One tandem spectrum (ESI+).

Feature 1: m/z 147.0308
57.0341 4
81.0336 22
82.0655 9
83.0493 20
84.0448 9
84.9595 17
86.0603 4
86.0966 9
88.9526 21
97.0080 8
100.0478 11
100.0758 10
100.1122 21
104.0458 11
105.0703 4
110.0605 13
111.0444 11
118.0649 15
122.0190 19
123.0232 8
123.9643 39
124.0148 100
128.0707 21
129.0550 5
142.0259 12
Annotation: Low-mass fragments fit 84.0448 C4H6NO+, 83.0493 C5H7O+, 82.0655 C5H8N+, 81.0336 C5H5O+. No formula scored well. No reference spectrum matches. RT = 7.2 min

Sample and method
Acquired on: Q Exactive
Method: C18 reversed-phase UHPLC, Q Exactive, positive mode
Run type: blank
Project: EMP 500 Metabolomics
